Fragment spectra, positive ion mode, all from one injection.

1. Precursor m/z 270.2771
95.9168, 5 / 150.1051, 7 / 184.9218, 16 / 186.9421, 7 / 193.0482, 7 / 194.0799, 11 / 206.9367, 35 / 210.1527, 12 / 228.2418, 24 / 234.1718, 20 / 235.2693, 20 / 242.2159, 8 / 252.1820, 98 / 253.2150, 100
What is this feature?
Ion formula probably C17H36NO+. A better scan would help confirm this. Some main peaks are unassigned, so the spectrum may be mixed. Retention 35.4 min.

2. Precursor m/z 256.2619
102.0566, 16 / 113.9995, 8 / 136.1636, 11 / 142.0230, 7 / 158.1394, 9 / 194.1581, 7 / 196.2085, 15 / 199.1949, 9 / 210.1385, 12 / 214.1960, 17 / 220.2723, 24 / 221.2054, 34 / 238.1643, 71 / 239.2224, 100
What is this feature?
Ion formula probably C16H34NO+. Some main peaks are unassigned, so the spectrum may be mixed. Retention 35.5 min.

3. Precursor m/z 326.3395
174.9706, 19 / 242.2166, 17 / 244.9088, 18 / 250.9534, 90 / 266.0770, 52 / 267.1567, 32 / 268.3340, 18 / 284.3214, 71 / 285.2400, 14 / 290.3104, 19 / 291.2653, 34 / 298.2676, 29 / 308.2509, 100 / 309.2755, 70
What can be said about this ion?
Ion formula probably C21H44NO+. A better scan would help confirm this. Retention 35.6 min.

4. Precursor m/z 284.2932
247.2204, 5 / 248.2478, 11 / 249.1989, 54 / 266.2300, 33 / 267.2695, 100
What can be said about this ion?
Ion formula probably C18H38NO+. Retention 35.6 min.

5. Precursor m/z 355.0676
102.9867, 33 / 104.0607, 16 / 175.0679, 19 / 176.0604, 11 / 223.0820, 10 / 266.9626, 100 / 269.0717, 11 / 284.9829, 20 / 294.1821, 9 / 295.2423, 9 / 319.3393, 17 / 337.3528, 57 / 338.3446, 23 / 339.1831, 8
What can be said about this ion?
Likely siloxane background ion. A better scan would help confirm this. Confidence 0.93. Retention 35.7 min.

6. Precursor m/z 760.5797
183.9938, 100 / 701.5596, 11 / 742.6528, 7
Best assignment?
A weak lead: PC 34:1, C42H82NO8P, [M+H]+. A better scan would help confirm this. Confidence 0.69. Retention 35.7 min.

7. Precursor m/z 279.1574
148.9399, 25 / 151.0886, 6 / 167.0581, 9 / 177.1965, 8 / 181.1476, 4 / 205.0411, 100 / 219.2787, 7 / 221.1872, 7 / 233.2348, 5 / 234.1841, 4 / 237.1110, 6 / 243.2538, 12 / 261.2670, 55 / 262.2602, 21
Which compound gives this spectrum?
The ion is C16H23O4+. A better scan would help confirm this. Some main peaks are unassigned, so the spectrum may be mixed. Retention 35.8 min.

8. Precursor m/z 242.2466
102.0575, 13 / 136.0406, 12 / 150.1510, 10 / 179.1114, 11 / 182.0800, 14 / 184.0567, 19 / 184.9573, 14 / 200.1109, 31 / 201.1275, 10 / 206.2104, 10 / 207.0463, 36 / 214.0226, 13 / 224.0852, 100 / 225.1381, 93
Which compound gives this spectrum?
Ion formula probably C15H32NO+. A better scan would help confirm this. Some main peaks are unassigned, so the spectrum may be mixed. Retention 35.9 min.

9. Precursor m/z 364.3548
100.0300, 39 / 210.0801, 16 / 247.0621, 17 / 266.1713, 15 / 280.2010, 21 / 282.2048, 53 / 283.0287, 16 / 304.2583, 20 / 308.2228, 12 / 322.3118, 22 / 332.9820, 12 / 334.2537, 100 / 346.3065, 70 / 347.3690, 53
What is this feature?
Ion formula probably C24H46NO+. A better scan would help confirm this. Retention 35.9 min.

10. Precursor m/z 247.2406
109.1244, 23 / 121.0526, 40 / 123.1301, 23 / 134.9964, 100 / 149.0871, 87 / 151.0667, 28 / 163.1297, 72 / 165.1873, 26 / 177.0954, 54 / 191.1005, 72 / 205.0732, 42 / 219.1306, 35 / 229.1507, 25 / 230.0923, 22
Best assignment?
The ion is C18H31+. A better scan would help confirm this. Some main peaks are unassigned, so the spectrum may be mixed. Retention 36.0 min.

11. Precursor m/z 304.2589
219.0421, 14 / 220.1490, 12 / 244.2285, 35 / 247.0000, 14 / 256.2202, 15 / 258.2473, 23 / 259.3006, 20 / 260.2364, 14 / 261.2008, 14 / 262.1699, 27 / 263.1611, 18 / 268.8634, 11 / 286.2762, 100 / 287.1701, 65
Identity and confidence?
The ion is C18H35NNaO+. This ion alone may not settle the call. Some main peaks are unassigned, so the spectrum may be mixed. Retention 36.1 min.

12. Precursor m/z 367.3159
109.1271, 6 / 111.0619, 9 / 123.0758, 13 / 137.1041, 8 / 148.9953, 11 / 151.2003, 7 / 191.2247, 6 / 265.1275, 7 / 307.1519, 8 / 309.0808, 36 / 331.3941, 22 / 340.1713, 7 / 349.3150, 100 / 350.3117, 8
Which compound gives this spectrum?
Ion formula probably C21H44NaO3+. This ion alone may not settle the call. Retention 36.1 min.

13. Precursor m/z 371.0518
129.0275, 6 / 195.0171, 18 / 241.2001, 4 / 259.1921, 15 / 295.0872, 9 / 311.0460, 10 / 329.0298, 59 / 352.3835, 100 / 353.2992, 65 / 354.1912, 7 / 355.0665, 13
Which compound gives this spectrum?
Likely metal adduct ion. A better scan would help confirm this. Confidence 0.76. Retention 36.2 min.

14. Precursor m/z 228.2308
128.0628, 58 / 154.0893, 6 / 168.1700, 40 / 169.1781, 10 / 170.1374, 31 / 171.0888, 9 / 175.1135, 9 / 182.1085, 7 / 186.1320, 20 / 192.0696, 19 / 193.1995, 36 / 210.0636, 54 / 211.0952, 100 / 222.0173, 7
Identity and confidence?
Ion formula probably C14H30NO+. A better scan would help confirm this. Some main peaks are unassigned, so the spectrum may be mixed. Retention 36.3 min.

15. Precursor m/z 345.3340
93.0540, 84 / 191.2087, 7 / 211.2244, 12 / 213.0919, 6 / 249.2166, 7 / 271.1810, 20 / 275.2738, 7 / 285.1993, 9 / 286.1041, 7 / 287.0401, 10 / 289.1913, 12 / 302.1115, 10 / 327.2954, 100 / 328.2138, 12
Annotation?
Ion formula probably C21H45O3+. Some main peaks are unassigned, so the spectrum may be mixed. Retention 36.3 min.

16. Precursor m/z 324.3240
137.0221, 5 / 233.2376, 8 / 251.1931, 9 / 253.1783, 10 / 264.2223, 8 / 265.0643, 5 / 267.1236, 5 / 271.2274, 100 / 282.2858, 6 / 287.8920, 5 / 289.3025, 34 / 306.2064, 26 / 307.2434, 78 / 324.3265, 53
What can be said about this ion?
Ion formula probably C21H42NO+. A better scan would help confirm this. Some main peaks are unassigned, so the spectrum may be mixed. Retention 36.3 min.

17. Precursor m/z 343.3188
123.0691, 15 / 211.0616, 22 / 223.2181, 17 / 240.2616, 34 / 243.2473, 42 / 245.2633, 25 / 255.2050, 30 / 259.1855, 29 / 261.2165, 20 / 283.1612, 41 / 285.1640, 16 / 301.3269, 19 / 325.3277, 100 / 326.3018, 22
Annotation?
Ion formula probably C21H43O3+. A better scan would help confirm this. Some main peaks are unassigned, so the spectrum may be mixed. Retention 36.3 min.

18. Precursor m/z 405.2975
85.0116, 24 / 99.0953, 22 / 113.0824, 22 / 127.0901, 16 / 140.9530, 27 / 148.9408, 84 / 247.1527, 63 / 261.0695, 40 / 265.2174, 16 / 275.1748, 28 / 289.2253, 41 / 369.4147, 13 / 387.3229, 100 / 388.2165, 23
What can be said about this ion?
Ion formula probably C25H41O4+. A better scan would help confirm this. Some main peaks are unassigned, so the spectrum may be mixed. Retention 36.4 min.

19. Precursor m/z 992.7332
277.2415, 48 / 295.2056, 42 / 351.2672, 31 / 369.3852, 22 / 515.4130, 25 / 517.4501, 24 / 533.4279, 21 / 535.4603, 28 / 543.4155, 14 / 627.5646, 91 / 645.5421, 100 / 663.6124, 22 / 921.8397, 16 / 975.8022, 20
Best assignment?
Ion formula probably C57H102NO12+. A better scan would help confirm this. Retention 36.4 min.

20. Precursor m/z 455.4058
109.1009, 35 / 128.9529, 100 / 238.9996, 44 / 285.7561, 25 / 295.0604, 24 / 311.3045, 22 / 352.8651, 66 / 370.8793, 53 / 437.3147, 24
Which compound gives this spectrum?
Ion formula probably C28H55O4+. A better scan would help confirm this. Retention 36.4 min.

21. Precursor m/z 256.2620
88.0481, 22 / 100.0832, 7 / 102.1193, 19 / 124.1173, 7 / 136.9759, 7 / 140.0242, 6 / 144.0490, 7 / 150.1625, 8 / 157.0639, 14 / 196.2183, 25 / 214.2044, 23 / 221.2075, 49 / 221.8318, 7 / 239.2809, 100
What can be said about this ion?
Ion formula probably C16H34NO+. Some main peaks are unassigned, so the spectrum may be mixed. Retention 36.6 min.

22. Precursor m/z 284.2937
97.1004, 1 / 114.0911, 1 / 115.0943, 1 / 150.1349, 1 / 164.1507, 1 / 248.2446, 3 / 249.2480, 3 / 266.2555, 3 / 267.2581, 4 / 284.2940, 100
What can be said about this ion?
Ion formula probably C18H38NO+. Retention 36.6 min.

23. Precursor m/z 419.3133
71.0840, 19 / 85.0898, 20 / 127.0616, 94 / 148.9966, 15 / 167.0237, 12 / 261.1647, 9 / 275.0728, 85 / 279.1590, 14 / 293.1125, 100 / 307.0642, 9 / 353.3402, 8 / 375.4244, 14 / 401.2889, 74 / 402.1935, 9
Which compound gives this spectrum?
Ion formula probably C26H43O4+. A better scan would help confirm this. Some main peaks are unassigned, so the spectrum may be mixed. Retention 36.7 min.

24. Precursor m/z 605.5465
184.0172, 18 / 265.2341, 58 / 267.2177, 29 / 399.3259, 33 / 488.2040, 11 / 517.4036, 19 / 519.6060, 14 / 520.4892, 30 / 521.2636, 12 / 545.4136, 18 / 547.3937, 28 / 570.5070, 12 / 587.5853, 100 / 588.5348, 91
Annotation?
The ion is C39H73O4+. A better scan would help confirm this. Retention 36.8 min.

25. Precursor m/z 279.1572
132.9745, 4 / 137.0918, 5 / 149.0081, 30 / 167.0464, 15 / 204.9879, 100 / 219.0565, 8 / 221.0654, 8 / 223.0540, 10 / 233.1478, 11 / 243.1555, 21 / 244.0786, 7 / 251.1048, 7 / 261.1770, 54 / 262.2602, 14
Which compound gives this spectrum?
The ion is C16H23O4+. A better scan would help confirm this. Some main peaks are unassigned, so the spectrum may be mixed. Retention 36.9 min.

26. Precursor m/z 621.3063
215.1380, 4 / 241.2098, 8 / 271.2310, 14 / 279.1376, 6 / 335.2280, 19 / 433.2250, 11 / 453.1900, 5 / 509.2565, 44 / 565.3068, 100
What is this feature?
The ion is C33H51O7P2+. A better scan would help confirm this. Some main peaks are unassigned, so the spectrum may be mixed. Retention 37.0 min.

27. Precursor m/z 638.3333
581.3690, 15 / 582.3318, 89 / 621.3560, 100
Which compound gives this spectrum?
Ion formula probably C33H54NO7P2+. This ion alone may not settle the call. Some main peaks are unassigned, so the spectrum may be mixed. Retention 37.0 min.

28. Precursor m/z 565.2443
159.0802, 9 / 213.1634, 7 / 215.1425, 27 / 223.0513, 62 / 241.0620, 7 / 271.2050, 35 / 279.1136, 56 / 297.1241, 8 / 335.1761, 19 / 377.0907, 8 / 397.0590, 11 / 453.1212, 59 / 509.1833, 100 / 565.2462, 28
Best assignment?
Ion formula probably C29H43O7P2+. Confidence 0.58. Retention 37.1 min.
Assigned peaks: 565.2462: C29H43O7P2+ precursor; 509.1833: C25H35O7P2+ (C4H8 lost); 453.1212: C21H27O7P2+ (C8H16 lost); 397.0590: C17H19O7P2+ (C12H24 lost); 377.0907: C15H23O7P2+ (C14H20 lost); 335.1761: C19H28O3P+; 297.1241: C15H22O4P+; 279.1136: C15H20O3P+; 271.2050: C19H27O+; 241.0620: C11H14O4P+; 223.0513: C11H12O3P+; 215.1425: C15H19O+; 213.1634: C16H21+; 159.0802: C11H11O+

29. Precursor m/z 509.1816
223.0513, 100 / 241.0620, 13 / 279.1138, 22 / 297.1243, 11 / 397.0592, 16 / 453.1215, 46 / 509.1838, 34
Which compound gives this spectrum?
Likely metal adduct ion. Confidence 0.66. Retention 37.1 min.

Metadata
Species: Homo sapiens
Instrument: LTQ Orbitrap Velos
Study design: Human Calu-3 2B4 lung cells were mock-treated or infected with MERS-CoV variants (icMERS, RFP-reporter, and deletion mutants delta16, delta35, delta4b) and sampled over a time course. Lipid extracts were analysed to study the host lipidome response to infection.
Sample: treatment: MERS-CoV delta4b mutant infection; time: 7 hours; material: Calu-3 2B4 cells; method: lipidomics, positive mode
Title: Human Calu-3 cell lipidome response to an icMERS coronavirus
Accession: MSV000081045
